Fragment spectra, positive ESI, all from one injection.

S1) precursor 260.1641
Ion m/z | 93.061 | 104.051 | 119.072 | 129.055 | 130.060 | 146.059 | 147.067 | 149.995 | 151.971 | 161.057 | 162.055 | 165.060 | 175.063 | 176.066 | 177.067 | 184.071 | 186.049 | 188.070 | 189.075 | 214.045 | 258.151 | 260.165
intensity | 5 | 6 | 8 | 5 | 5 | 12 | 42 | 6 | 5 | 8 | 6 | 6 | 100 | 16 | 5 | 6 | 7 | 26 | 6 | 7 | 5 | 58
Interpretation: Tentatively 2-heptyl-3-hydroxy-4(1H)-Quinolone, CCCCCCCc1nc2ccccc2c(O)c1O or a related isomer (C16H21NO2, [M+H]+). A better scan would help confirm this. Retention 8.7 min.
Possible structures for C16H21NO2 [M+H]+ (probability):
2-heptyl-3-hydroxy-4(1H)-Quinolone, CCCCCCCc1nc2ccccc2c(O)c1O, p=0.38
none of these, p=0.62
Peaks:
104.051: C7H6N+ (C9H16O2 lost)
146.059: C9H8NO+ (C7H14O lost)
162.055: C9H8NO2+ (C7H14 lost)
188.070: C11H10NO2+ (C5H12 lost)
260.165: precursor

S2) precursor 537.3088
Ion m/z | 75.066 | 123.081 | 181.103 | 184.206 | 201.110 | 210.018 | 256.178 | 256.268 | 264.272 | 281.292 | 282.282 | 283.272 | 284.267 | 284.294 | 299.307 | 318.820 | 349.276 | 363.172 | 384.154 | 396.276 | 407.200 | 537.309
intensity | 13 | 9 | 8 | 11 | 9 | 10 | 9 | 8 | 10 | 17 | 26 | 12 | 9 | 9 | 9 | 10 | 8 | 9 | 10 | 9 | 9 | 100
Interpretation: Ion formula probably C31H47NaO4P+. Another ion of the same compound would help confirm this. Retention 9.5 min.

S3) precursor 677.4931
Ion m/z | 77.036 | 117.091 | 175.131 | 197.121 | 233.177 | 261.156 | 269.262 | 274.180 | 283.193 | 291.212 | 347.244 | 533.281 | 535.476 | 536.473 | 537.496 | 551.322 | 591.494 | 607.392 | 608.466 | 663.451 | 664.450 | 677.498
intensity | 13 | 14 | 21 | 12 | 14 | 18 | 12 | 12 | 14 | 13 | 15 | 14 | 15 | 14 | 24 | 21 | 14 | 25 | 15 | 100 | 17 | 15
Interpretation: Mass differences fit C3H2O3 to 591.494, C2H8NO4P to 536.473. Retention 9.1 min.

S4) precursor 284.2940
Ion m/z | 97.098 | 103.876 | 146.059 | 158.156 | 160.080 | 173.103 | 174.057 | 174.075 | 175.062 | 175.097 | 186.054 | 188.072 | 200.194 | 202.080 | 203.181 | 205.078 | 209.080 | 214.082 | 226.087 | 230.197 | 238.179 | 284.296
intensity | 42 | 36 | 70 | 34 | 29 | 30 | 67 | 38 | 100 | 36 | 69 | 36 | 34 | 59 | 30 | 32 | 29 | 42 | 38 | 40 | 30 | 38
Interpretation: Ion formula probably C18H38NO+. A better scan would help confirm this. Some main peaks are unassigned, so the spectrum may be mixed. Retention 10.0 min.

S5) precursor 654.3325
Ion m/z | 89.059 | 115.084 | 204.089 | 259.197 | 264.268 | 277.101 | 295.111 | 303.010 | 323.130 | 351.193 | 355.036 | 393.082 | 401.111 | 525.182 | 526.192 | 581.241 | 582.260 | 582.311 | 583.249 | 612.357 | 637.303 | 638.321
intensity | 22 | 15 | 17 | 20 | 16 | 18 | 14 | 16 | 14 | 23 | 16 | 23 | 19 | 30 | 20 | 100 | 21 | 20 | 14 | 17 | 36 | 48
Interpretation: Ion formula probably C33H54NO8P2+. The call may need more than this one scan. Retention 8.7 min.
Peaks:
264.268: C18H34N+
525.182: C25H35O8P2+ (C8H19N lost)
581.241: C29H43O8P2+ (C4H11N lost)
582.311: C30H50NO6P2+ (C3H4O2 lost)
637.303: C33H51O8P2+ (NH3 lost)

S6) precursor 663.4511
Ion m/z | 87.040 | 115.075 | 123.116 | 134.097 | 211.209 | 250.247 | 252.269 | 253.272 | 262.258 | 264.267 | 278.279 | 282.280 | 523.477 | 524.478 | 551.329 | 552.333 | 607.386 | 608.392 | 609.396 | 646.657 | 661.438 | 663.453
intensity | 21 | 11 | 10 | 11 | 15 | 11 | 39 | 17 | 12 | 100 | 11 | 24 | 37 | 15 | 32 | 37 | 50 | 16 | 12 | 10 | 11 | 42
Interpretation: The ion is C42H64O4P+. A better scan would help confirm this. Some main peaks are unassigned, so the spectrum may be mixed. Retention 9.9 min.

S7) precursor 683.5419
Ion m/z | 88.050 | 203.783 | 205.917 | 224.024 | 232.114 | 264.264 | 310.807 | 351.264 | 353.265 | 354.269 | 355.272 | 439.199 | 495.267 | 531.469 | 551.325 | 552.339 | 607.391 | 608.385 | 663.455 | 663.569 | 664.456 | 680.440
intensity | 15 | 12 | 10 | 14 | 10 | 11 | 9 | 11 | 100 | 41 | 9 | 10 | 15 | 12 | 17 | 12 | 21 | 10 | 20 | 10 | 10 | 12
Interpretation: The ion is C38H76NaO8+. A better scan would help confirm this. Some main peaks are unassigned, so the spectrum may be mixed. Retention 8.4 min.

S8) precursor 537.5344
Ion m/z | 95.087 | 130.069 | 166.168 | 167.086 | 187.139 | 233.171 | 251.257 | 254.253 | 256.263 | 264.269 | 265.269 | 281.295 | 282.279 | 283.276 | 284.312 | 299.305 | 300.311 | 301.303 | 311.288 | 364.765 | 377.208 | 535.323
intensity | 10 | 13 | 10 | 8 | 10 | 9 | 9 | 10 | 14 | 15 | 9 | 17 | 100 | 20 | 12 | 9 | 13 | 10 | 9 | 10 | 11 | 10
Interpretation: Ion formula probably C34H69N2O2+. A better scan would help confirm this. Retention 10.0 min.
Possible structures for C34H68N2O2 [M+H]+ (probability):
N-[2-(hexadecanoylamino)ethyl]hexadecanamide, CCCCCCCCCCCCCCCC(=O)NCCNC(=O)CCCCCCCCCCCCCCC, p=0.28
2-hexyl-N-[2-(2-hexyldecanoylamino)ethyl]decanamide, CCCCCCCCC(CCCCCC)C(=O)NCCNC(=O)C(CCCCCC)CCCCCCCC, p=0.04
none of these, p=0.68
Peaks:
256.263: C16H34NO+
264.269: C18H34N+
281.295: C18H37N2+
282.279: C18H36NO+
283.276: C17H35N2O+
299.305: C18H39N2O+

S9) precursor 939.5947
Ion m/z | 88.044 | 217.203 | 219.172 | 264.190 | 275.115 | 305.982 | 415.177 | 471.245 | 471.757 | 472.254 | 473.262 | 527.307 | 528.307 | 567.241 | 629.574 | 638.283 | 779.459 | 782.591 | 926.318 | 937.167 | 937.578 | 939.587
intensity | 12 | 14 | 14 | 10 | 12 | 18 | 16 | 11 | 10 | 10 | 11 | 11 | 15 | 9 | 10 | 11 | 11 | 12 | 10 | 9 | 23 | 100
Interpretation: Ion formula probably C56H84NaO10+. Another ion of the same compound would help confirm this. Retention 10.1 min.

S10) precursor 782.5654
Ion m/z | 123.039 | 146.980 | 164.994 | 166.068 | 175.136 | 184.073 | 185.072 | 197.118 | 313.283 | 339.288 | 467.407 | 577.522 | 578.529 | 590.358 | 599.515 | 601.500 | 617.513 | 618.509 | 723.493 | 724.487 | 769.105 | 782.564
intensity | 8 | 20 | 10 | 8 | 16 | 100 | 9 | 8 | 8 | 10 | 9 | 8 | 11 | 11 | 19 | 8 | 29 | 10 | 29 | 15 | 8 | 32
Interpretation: A weak lead: PC 36:4, C44H80NO8P, [M+H]+. Retention 10.3 min.
Peaks:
164.994: C4H6O5P+
184.073: C5H15NO4P+
197.118: C11H17O3+
339.288: C21H39O3+
467.407: C29H55O4+
617.513: C39H69O5+ (C5H12NO3P lost)
618.509: C38H68NO5+ (C6H13O3P lost)
723.493: C41H72O8P+ (C3H9N lost)
724.487: C40H71NO8P+ (C4H10 lost)
782.564: precursor

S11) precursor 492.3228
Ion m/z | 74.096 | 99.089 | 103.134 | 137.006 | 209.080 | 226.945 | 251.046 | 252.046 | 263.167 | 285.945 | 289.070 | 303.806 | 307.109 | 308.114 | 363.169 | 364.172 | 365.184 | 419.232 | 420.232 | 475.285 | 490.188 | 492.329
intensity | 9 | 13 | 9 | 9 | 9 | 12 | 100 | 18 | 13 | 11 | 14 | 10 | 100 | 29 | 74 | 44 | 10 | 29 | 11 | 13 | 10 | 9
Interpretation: Ion formula probably C30H42N3O3+. A better scan would help confirm this. Retention 8.2 min.
Peaks:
74.096: C4H12N+
307.109: C18H15N2O3+ (C12H27N lost)
363.169: C22H23N2O3+ (C8H19N lost)
365.184: C22H25N2O3+ (C8H17N lost)
419.232: C26H31N2O3+ (C4H11N lost)
420.232: C25H30N3O3+ (C5H12 lost)

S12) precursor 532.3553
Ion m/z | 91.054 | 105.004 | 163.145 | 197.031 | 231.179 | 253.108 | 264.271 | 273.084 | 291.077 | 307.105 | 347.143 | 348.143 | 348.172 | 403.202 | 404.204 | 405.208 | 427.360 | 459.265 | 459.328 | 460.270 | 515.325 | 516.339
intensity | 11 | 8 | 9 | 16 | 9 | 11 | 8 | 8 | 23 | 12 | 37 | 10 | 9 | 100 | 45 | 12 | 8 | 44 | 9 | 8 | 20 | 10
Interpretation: Ion formula probably C33H46N3O3+. A better scan would help confirm this. Retention 9.6 min.
Peaks:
91.054: C7H7+
163.145: C7H19N2O2+
291.077: C17H11N2O3+
348.172: C21H22N3O2+ (C12H24O lost)
403.202: C25H27N2O3+ (C8H19N lost)
459.265: C29H35N2O3+ (C4H11N lost)
459.328: C32H43O2+ (CH3N3O lost)
515.325: C33H43N2O3+ (NH3 lost)

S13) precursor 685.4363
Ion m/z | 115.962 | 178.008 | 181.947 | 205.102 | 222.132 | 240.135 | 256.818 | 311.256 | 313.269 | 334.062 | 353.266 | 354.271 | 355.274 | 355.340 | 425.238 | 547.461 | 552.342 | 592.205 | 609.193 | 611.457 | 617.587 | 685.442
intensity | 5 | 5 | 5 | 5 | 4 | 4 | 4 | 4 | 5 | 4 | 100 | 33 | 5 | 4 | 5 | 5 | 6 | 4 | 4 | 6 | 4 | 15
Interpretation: Ion formula probably C42H63NaO4P+. Another ion of the same compound would help confirm this. Retention 8.4 min.

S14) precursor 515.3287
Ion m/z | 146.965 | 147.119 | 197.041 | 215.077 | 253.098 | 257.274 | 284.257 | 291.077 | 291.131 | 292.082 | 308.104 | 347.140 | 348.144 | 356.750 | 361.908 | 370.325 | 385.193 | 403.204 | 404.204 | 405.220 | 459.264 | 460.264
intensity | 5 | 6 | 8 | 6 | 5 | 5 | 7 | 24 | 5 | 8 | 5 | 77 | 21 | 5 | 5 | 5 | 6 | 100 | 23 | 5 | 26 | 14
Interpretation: C31H48O4P+; most likely C31H47O4P as [M+H]+. No structure assigned. Retention 9.6 min.
Possible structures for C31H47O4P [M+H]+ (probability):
CC(=O)CP(=O)(Oc1ccc(C(C)(C)C)cc1C(C)(C)C)Oc1ccc(C(C)(C)C)cc1C(C)(C)C (in silico), p=0.06
CC(C)(C)c1cc2c(c(C(C)(C)C)c1)OP(=O)(O)Oc1c(cc(C(C)(C)C)cc1C(C)(C)C)CCC2, p=0.06
none of these, p=0.88
Peaks:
253.098: C13H18O3P+
291.077: C15H16O4P+
347.140: C19H24O4P+ (C12H24 lost)
385.193: C23H30O3P+ (C8H18O lost)
403.204: C23H32O4P+ (C8H16 lost)
405.220: C23H34O4P+ (C8H14 lost)
459.264: C27H40O4P+ (C4H8 lost)

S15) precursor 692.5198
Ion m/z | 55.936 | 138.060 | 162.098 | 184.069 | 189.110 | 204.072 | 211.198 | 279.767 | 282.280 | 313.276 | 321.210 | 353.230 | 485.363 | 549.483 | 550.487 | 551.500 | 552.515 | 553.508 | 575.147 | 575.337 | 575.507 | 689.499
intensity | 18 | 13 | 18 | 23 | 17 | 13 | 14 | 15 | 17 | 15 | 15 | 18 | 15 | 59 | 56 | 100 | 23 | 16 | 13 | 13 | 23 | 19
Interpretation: Ion formula probably C37H75NO8P+. Class: Glycerophospholipids. Retention 9.5 min.
Peaks:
282.280: C18H36NO+
313.276: C19H37O3+
353.230: C20H33O5+
551.500: C35H67O4+ (C2H8NO4P lost)

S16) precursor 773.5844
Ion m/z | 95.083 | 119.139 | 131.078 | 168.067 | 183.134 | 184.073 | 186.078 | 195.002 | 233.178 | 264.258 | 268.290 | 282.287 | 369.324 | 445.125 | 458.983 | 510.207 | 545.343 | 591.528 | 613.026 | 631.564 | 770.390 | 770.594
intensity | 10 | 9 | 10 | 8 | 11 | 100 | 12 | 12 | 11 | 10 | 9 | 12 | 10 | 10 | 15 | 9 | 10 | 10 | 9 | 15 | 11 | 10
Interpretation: A weak lead: PC 34:3, C42H78NO8P, [M+NH4]+. A better scan would help confirm this. Retention 8.8 min.
Peaks:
168.067: C8H10NO3+
184.073: C5H15NO4P+

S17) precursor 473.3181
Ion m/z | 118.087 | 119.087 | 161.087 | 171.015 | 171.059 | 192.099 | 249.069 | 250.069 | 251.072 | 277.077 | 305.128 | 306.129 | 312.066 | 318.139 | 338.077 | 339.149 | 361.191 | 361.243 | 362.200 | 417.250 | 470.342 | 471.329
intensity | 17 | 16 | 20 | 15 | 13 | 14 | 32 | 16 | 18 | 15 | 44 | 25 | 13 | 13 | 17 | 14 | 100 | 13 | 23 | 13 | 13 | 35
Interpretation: The ion is C29H46O3P+. A better scan would help confirm this. Some main peaks are unassigned, so the spectrum may be mixed. Retention 9.8 min.

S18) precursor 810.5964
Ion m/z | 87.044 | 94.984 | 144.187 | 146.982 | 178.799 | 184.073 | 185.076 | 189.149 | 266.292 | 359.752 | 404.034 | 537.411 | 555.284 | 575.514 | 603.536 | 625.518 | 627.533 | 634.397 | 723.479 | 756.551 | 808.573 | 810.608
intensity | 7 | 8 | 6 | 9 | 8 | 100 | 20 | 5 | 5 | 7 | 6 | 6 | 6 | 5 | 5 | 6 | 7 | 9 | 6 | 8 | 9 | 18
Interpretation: Probably PC 38:4, C46H84NO8P, as [M+H]+. Retention 9.6 min.
Peaks:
87.044: C4H7O2+
184.073: C5H15NO4P+
189.149: C10H21O3+
575.514: C34H72O4P+
603.536: C39H71O4+
627.533: C41H71O4+ (C5H14NO4P lost)
756.551: C42H79NO8P+ (C4H6 lost)
810.608: precursor

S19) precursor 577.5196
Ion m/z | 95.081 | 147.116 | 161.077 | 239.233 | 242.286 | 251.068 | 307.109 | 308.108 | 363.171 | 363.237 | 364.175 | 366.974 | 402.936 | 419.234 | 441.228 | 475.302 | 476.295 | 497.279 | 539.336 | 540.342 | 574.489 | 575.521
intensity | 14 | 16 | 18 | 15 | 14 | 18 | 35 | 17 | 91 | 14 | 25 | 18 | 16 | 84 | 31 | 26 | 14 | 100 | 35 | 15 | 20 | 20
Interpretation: Ion formula probably C37H69O4+. Some main peaks are unassigned, so the spectrum may be mixed. Retention 10.4 min.

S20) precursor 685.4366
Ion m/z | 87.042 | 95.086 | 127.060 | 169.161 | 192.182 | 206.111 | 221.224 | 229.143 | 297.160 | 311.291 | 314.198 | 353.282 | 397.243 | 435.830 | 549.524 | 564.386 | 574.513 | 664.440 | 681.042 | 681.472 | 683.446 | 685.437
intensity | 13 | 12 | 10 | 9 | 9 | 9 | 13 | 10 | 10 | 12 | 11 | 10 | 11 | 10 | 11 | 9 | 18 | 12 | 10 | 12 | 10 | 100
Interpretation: The ion is C42H63NaO4P+. Another ion of the same compound would help confirm this. Retention 9.5 min.

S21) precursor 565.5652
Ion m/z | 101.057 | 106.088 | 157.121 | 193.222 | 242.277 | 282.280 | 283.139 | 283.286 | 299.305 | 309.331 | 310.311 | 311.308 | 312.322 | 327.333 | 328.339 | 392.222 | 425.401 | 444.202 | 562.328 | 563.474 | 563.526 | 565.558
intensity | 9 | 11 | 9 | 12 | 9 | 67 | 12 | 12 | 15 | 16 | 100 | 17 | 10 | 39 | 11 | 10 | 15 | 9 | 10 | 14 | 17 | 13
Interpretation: C36H73N2O2+; most likely C36H72N2O2 as [M+H]+. No structure assigned. Retention 10.0 min.
Possible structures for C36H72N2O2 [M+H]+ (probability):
N-[2-(hexadecanoylamino)ethyl]octadecanamide, CCCCCCCCCCCCCCCCCC(=O)NCCNC(=O)CCCCCCCCCCCCCCC, p=0.29
N-[4-(hexadecanoylamino)butyl]hexadecanamide, CCCCCCCCCCCCCCCC(=O)NCCCCNC(=O)CCCCCCCCCCCCCCC, p=0.21
none of these, p=0.50
Peaks:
282.280: C18H36NO+
299.305: C18H39N2O+
310.311: C20H40NO+
311.308: C19H39N2O+

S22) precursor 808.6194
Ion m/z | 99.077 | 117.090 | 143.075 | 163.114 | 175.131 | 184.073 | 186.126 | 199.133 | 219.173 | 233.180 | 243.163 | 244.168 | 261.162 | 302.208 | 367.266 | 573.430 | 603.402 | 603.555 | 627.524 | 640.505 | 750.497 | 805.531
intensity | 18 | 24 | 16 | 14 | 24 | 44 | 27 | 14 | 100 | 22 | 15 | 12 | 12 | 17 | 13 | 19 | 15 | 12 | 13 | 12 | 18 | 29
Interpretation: Ion formula probably C45H88NNaO7P+. Another ion of the same compound would help confirm this. Retention 10.2 min.
Peaks:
117.090: C6H13O2+
199.133: C11H19O3+
302.208: C17H29NNaO2+

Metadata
Study organism: Homo sapiens
MS platform: maXis
Preparation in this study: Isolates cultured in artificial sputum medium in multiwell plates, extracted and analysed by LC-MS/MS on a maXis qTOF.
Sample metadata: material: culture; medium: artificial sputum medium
Data set: CF Strains ASM Media
Keywords: Cystic Fibrosis, isolates, pathogen
